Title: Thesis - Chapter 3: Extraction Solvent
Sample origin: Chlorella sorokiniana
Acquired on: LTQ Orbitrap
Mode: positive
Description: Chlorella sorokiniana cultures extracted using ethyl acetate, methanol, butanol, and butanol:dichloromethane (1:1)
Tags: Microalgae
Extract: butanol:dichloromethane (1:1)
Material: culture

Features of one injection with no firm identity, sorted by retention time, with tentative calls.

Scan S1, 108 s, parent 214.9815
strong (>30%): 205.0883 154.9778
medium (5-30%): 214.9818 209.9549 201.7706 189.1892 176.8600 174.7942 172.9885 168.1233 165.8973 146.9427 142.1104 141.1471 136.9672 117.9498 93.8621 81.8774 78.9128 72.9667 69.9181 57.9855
Reads as inorganic or metal-containing ion.

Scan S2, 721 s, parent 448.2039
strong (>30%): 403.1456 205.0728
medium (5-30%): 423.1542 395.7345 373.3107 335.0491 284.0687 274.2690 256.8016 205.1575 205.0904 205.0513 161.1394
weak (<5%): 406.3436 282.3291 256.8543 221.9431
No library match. No confident formula. Mass differences fit C2H7N to 403.1456. Low-mass fragments fit 161.1394 C6H17N4O+.

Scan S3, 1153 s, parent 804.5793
strong (>30%): 520.3637 [C30H50NO6+] 502.3530 [C30H48NO5+]
medium (5-30%): 804.5779 [C50H78NO7+ (precursor)] 797.3964 770.3755 731.7704 668.7286 646.2255 610.1143 602.5801 589.0588 523.1307 522.4603 466.7491 418.4878 309.9497 284.0697 274.2498 270.1713 269.8206 258.7406 214.1661
Ion C50H78NO7+, likely [M+H]+ of C50H77NO7; structure open. This scan alone may not settle the call.

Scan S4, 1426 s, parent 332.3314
strong (>30%): 332.3306 [C23H42N+ (precursor)] 240.2682 [C16H34N+] 205.0810
medium (5-30%): 329.7201 313.2433 284.0702 205.1010 205.0688 205.0598 204.9951
weak (<5%): 322.6594 303.8715 259.0009 205.0929 191.1918 190.8107 183.1647 113.9035
Tentatively Benzyl-dimethyl-tetradecylammonium, CCCCCCCCCCCCCC[N+](C)(C)Cc1ccccc1 or a related isomer (C23H42N, [M]+).
Ranked candidates for C23H42N [M]+: Benzyl-dimethyl-tetradecylammonium, CCCCCCCCCCCCCC[N+](C)(C)Cc1ccccc1 (0.39); not listed (0.61)

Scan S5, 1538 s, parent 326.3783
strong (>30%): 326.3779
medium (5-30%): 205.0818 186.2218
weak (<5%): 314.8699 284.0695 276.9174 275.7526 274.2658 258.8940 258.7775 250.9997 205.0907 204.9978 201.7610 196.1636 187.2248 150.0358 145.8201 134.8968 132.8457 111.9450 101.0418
Tentatively Didecyl-dimethylammonium, CCCCCCCCCC[N+](C)(C)CCCCCCCCCC or a related isomer (C22H48N, [M]+).

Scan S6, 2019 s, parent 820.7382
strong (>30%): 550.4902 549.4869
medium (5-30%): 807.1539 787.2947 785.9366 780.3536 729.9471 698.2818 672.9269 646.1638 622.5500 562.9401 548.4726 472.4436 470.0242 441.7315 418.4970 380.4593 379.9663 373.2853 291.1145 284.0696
Tentative composition C51H98NO6+.

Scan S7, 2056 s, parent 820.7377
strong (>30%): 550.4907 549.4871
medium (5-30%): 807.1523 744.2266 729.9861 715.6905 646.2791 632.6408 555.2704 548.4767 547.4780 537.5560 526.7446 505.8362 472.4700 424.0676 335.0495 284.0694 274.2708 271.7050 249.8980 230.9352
Composition C51H98NO6+; not identified further.

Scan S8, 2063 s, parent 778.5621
strong (>30%): 778.5602 520.3625 502.3521 494.3475 476.3371 205.1028
medium (5-30%): 646.3000 537.5488 512.3508 472.4646 469.4565 461.5434 405.7493 335.0448 284.0699 249.8992 249.8873 236.2330 236.1489 205.0936 205.0181 201.7917
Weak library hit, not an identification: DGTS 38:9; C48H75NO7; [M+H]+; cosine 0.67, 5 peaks. No confident formula.

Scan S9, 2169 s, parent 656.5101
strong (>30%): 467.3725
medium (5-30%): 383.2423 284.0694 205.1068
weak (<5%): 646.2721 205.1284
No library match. Formula candidates: C37H70NO8+ (44% of fragment height).

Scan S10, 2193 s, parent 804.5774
strong (>30%): 520.3627 [C30H50NO6+] 502.3523 [C30H48NO5+]
medium (5-30%): 804.5763 [C50H78NO7+ (precursor)] 284.0700 236.1492 [C10H22NO5+]
weak (<5%): 646.3010 329.7483
Ion C50H78NO7+, likely [M+H]+ of C50H77NO7; structure open. This scan alone may not settle the call.

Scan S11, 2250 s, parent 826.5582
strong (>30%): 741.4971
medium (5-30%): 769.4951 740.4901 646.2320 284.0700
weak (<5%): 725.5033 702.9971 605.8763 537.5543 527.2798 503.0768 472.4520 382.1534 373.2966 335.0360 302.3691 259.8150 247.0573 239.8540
Tentative composition C50H77NNaO7+. This ion alone may not settle the call.

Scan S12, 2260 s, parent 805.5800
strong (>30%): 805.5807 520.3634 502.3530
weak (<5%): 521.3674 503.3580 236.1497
Tentative composition C50H78NO7+.
